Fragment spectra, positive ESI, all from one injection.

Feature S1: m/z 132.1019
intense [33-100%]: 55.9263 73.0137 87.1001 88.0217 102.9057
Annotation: The ion is C6H14NO2+. Some main peaks are unassigned, so the spectrum may be mixed. Elutes at 30.2 min. Collision energy 53.

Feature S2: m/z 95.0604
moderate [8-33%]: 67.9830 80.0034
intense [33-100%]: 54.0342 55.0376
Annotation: Ion formula probably C5H7N2+. Some main peaks are unassigned, so the spectrum may be mixed. Elutes at 31.8 min. Collision energy 53.

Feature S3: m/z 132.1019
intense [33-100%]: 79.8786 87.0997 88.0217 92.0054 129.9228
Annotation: The ion is C6H14NO2+. Some main peaks are unassigned, so the spectrum may be mixed. Elutes at 32.1 min. Collision energy 53.

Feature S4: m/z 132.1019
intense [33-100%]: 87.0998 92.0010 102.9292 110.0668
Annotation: The ion is C6H14NO2+. Some main peaks are unassigned, so the spectrum may be mixed. Elutes at 32.5 min. Collision energy 53.

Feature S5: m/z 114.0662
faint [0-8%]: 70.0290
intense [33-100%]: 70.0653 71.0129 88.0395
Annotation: Likely formula C4H7N3O ([M+H]+, ion C4H8N3O+). Some main peaks are unassigned, so the spectrum may be mixed. Elutes at 30.3 min. Collision energy 53.

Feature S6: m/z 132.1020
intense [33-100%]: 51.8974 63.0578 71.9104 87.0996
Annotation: The ion is C6H14NO2+. Some main peaks are unassigned, so the spectrum may be mixed. Elutes at 31.0 min. Collision energy 53.

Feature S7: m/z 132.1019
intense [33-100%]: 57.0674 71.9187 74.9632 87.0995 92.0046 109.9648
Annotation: Ion formula probably C6H14NO2+. Some main peaks are unassigned, so the spectrum may be mixed. Elutes at 30.6 min. Collision energy 53.

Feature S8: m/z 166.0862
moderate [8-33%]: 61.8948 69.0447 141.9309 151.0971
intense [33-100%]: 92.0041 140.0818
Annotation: The ion is C9H12NO2+. A better scan would help confirm this. Some main peaks are unassigned, so the spectrum may be mixed. Elutes at 30.2 min. Collision energy 53.

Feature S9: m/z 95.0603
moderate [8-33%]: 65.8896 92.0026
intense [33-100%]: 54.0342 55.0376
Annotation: The ion is C5H7N2+. Some main peaks are unassigned, so the spectrum may be mixed. Elutes at 31.0 min. Collision energy 53.

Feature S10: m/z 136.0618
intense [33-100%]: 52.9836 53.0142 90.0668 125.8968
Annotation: Ion formula probably C5H6N5+. Some main peaks are unassigned, so the spectrum may be mixed. Elutes at 33.0 min. Collision energy 53.

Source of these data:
Organism or sample type: Mus musculus
Instrument: Thermo Q Exactive Orbitrap
Material: duodenum intestinal content
This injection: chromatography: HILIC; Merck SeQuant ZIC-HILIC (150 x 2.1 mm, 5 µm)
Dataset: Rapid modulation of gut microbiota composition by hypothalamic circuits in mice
